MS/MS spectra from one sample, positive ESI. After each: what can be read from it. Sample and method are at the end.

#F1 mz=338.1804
minor (0-25%): 55.0186 [C3H3O+] 117.0548 321.1541
major (25-100%): 99.0445 [C5H7O2+]
Best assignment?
Tentatively C=CC(=O)OCCOCCOCCOCCOCCC(=O)O (C14H24O8, [M+NH4]+). Likely class: Carboxylic acids and derivatives. tR 101 s. CE 35.
Chance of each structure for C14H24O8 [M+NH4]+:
- C=CC(=O)OCCOCCOCCOCCOCCC(=O)O (0.67)
- C=C1C(=O)OCCOCCOCCOCCOCCOC1O (in silico) (0.03)
- not listed (0.30)

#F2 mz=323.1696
minor (0-25%): 129.0548 [C6H9O3+] 261.1333 [C12H21O6+ (piece *CCOC(=O)CCCCC(=O)OCCOCCO)] 99.0445 [C5H7O2+] 83.0497 [C5H7O+] 89.0603 [C4H9O2+ (piece *CCOCCO)] 101.0601 [C5H9O2+] 131.0704 [C6H11O3+] 199.0966 59.0499 [C3H7O+] 55.0550
major (25-100%): 217.1070 [C10H17O5+ (piece *C(=O)CCCCC(=O)OCCOCCO)] 155.0703 [C8H11O3+] 173.0809 [C8H13O4+] 111.0444 [C6H7O2+]
Identity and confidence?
Likely bis[2-(2-hydroxyethoxy)ethyl] hexanedioate, O=C(CCCCC(=O)OCCOCCO)OCCOCCO (C14H26O8, [M+H]+). Likely class: Fatty Acyls. tR 118 s. CE 35.
Chance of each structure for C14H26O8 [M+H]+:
- bis[2-(2-hydroxyethoxy)ethyl] hexanedioate, O=C(CCCCC(=O)OCCOCCO)OCCOCCO (0.73)
- not listed (0.27)

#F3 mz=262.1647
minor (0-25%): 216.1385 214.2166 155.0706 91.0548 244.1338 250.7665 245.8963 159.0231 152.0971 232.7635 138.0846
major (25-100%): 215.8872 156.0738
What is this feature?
Ion formula C12H24NO5+; adduct and structure open. Another ion of the same compound would help confirm this. Much of the strong signal is not assigned to this ion. tR 93 s. CE 35.

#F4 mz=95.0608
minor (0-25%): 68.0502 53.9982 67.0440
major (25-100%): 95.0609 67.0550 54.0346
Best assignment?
Ion formula C5H7N2+; adduct and structure open. tR 106 s. CE 35.

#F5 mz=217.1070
minor (0-25%): 83.0498 [C5H7O+] 101.0602 [C5H9O2+] 89.0602 [C4H9O2+] 199.0963 [C10H15O4+] 55.0550 [C4H7+] 127.0756 [C7H11O2+] 85.0653 113.0601 147.0653
major (25-100%): 217.1069 [precursor] 155.0702 [C8H11O3+] 173.0809 [C8H13O4+] 111.0444 [C6H7O2+] 129.0547 [C6H9O3+]
Which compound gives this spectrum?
Tentatively Lactone G (AA-DEG), O=C1CCCCC(=O)OCCOCCO1 (C10H16O5, [M+H]+). tR 123 s. CE 35.
Chance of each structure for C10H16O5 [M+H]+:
- Lactone G (AA-DEG), O=C1CCCCC(=O)OCCOCCO1 (0.62)
- not listed (0.38)

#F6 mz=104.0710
minor (0-25%): 58.0659 [C3H8N+] 86.9059 63.9525 67.0902 75.0448
major (25-100%): 104.0710 [precursor] 86.0607 [C4H8NO+] 57.0343 [C3H5O+]
Best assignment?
Likely 3-aminoisobutanoic acid, CC(CN)C(=O)O (C4H9NO2, [M+H]+). tR 97 s. CE 35.
Chance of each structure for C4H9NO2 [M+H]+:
- 3-aminoisobutanoic acid, CC(CN)C(=O)O (0.80)
- not listed (0.20)

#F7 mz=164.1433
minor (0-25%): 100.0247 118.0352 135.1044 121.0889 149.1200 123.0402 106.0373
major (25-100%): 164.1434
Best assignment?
Ion formula probably C11H18N+. tR 109 s. CE 35.

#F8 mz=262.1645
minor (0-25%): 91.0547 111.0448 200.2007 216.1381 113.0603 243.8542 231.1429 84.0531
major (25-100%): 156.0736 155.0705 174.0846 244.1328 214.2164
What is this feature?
Ion formula probably C12H24NO5+. Another ion of the same compound would help confirm this. tR 115 s. CE 35.

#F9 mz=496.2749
minor (0-25%): 461.2014 89.0602 [C4H9O2+] 345.1543 323.1700 389.1802 451.2175 [C20H35O11+] 111.0445 [C6H7O2+]
major (25-100%): 433.2069 [C20H33O10+] 217.1071 [C10H17O5+] 496.2747 [precursor] 173.0810 [C8H13O4+] 99.0446 [C5H7O2+] 155.0702 [C8H11O3+] 216.0203
Which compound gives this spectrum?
Ion formula probably C22H42NO11+. tR 113 s. CE 35.

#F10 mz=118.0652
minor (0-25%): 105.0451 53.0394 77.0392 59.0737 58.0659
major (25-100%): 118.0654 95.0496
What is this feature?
Ion formula probably C8H8N+. tR 95 s. CE 35.

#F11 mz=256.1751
minor (0-25%): 215.8812 177.1123 [C8H17O4+ (piece *CCOCCOCCOCCO)] 88.0762 130.0865 95.0861 [C7H11+] 195.1229 [C8H19O5+ (piece *OCCOCCOCCOCCO)] 151.0965 69.0706 57.0707 69.9120 87.0446
major (25-100%): 239.1488 [C10H23O6+] 89.0602 [C4H9O2+ (piece *CCOCCO)] 133.0860 [C6H13O3+ (piece *CCOCCOCCO)]
What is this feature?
Likely pentaethylene glycol, OCCOCCOCCOCCOCCO (C10H22O6, [M+NH4]+). Likely class: Organooxygen compounds. tR 117 s. CE 35.
Chance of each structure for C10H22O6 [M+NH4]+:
- pentaethylene glycol, OCCOCCOCCOCCOCCO (0.89)
- not listed (0.11)

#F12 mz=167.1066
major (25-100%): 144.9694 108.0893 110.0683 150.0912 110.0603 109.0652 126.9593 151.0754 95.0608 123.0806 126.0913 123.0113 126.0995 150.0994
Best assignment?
Ion formula probably C10H15O2+. Much of the strong signal is not assigned to this ion. tR 123 s. CE 35.

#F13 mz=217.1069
minor (0-25%): 83.0497 [C5H7O+] 129.0547 [C6H9O3+] 101.0601 [C5H9O2+] 89.0602 [C4H9O2+] 199.0964 [C10H15O4+] 55.0550 [C4H7+] 127.0755 [C7H11O2+] 87.0446 113.0600 85.0653
major (25-100%): 155.0702 [C8H11O3+] 217.1069 [precursor] 173.0808 [C8H13O4+] 111.0443 [C6H7O2+]
What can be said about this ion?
Tentatively Lactone G (AA-DEG), O=C1CCCCC(=O)OCCOCCO1 (C10H16O5, [M+H]+). tR 111 s. CE 35.
Chance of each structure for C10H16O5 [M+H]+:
- Lactone G (AA-DEG), O=C1CCCCC(=O)OCCOCCO1 (0.62)
- not listed (0.38)

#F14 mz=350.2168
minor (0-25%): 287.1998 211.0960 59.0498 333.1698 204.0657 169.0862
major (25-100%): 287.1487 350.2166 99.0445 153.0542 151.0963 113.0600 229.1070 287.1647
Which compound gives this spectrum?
Small ions: 113.0600 C6H9O2+, 99.0445 C5H7O2+. No formula scored well. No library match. tR 102 s. CE 35.

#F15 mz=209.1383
minor (0-25%): 133.0860 [C6H13O3+] 209.1390 [precursor] 130.0864 147.1017 [C7H15O3+ (piece *CCOCCOCCOC)] 81.0705 [C6H9+] 135.1170 107.0860 107.0707 135.0808 163.1118 93.0704
major (25-100%): 103.0757 [C5H11O2+ (piece *CCOCCOC)] 59.0499 [C3H7O+] 89.0602 [C4H9O2+]
Best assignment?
Likely COCCOCCOCCOCCO (C9H20O5, [M+H]+). Likely class: Organooxygen compounds. tR 114 s. CE 35.
Chance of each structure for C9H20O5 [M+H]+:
- COCCOCCOCCOCCO (0.82)
- not listed (0.18)

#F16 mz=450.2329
minor (0-25%): 173.0809 [C8H13O4+] 217.1070 [C10H17O5+] 111.0444 [C6H7O2+] 83.0497 [C5H7O+] 389.1804 129.0547 [C6H9O3+] 127.0754 [C7H11O2+] 99.0444 [C5H7O2+] 113.0599 [C6H9O2+] 55.0550 [C4H7+] 101.0601 261.1329
major (25-100%): 433.2065 155.0702 [C8H11O3+]
What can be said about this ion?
Ion formula C20H36NO10+; adduct and structure open. Likely class: Carboxylic acids and derivatives. tR 101 s. CE 35.

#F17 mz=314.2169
minor (0-25%): 147.1017 [C7H15O3+] 177.1123 87.0446 [C4H7O2+] 139.0156 314.2143 226.8067 279.1224 253.1646 [C11H25O6+] 103.0396 [C4H7O3+]
major (25-100%): 297.1906 89.0603 [C4H9O2+] 103.0757 [C5H11O2+] 59.0499 [C3H7O+] 133.0860 [C6H13O3+]
What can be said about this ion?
Ion formula C13H32NO7+; adduct and structure open. Likely class: Organooxygen compounds. tR 113 s. CE 35.

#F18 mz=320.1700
minor (0-25%): 55.0186 [C3H3O+]
major (25-100%): 99.0445 [C5H7O2+ (piece *CCOC(=O)C=C)]
What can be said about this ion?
Likely Tetraethylene glycol diacrylate, C=CC(=O)OCCOCCOCCOCCOC(=O)C=C (C14H22O7, [M+NH4]+). tR 101 s. CE 35.
Chance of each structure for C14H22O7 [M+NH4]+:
- Tetraethylene glycol diacrylate, C=CC(=O)OCCOCCOCCOCCOC(=O)C=C (0.74)
- not listed (0.26)

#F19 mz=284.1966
minor (0-25%): 103.0758 [C5H11O2+] 284.1971 [precursor] 78.8998 125.1628 78.0221 [C4H2N2+•] 178.9216 114.9932
major (25-100%): 239.1389 [C12H19N2O3+] 193.1339 [C11H17N2O+]
What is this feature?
Ion formula probably C14H26N3O3+. This scan alone may not settle the call. tR 92 s. CE 35.

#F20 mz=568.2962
minor (0-25%): 55.0186 [C3H3O+] 347.1701
major (25-100%): 99.0445 [C5H7O2+]
What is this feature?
Likely formula C25H42O13 ([M+NH4]+, ion C25H46NO13+). tR 104 s. CE 35.

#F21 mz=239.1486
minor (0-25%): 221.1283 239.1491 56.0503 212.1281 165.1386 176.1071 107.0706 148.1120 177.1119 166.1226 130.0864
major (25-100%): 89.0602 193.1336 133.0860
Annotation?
Small ions: 165.1386 C10H17N2+, 133.0860 C6H13O3+, 107.0706 C4H11O3+, 89.0602 C4H9O2+. Often a marker: 133.0860 (polyethylene glycol unit), 89.0602 (polyethylene glycol unit); isomers are possible. No formula scored well. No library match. tR 117 s. CE 35.

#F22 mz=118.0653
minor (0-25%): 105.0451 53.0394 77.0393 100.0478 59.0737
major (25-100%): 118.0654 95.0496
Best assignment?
Ion formula probably C8H8N+. tR 107 s. CE 35.

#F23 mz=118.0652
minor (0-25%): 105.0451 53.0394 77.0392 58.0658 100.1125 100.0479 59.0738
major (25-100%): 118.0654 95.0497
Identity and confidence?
Ion formula probably C8H8N+. tR 118 s. CE 35.

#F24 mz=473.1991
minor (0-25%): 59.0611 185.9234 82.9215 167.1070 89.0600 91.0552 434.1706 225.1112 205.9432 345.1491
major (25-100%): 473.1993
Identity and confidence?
Ion formula C20H34NaO11+; adduct and structure open. Another ion of the same compound would help confirm this. tR 106 s. CE 35.

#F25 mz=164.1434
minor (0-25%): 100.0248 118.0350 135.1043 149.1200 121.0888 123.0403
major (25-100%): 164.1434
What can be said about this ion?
Ion formula probably C11H18N+. tR 121 s. CE 35.

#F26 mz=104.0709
minor (0-25%): 58.0659 [C3H8N+] 62.0846 75.9399
major (25-100%): 104.0710 [precursor] 86.0606 [C4H8NO+] 57.0342 [C3H5O+]
Identity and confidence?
Likely 3-aminoisobutanoic acid, CC(CN)C(=O)O (C4H9NO2, [M+H]+). tR 120 s. CE 35.
Chance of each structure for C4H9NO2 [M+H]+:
- 3-aminoisobutanoic acid, CC(CN)C(=O)O (0.80)
- not listed (0.20)

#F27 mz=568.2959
minor (0-25%): 55.0186 [C3H3O+] 347.1701
major (25-100%): 99.0445 [C5H7O2+]
Annotation?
Likely formula C25H42O13 ([M+NH4]+, ion C25H46NO13+). tR 93 s. CE 35.

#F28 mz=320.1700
minor (0-25%): 55.0187 [C3H3O+] 320.1707 [precursor]
major (25-100%): 99.0445 [C5H7O2+ (piece *CCOC(=O)C=C)]
What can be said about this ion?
Likely Tetraethylene glycol diacrylate, C=CC(=O)OCCOCCOCCOCCOC(=O)C=C (C14H22O7, [M+NH4]+). tR 113 s. CE 35.
Chance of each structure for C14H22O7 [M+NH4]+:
- Tetraethylene glycol diacrylate, C=CC(=O)OCCOCCOCCOCCOC(=O)C=C (0.74)
- not listed (0.26)

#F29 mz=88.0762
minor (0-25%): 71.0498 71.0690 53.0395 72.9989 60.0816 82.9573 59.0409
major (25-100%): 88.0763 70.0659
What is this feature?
Losses from the precursor: NH3 to 71.0498, H2O to 70.0659. Small ions: 71.0498 C4H7O+. No formula scored well. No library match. tR 115 s. CE 35.

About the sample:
Mass spectrometer: Q Exactive
Sample: run type: blank; method: HILIC positive mode DDA
Dataset: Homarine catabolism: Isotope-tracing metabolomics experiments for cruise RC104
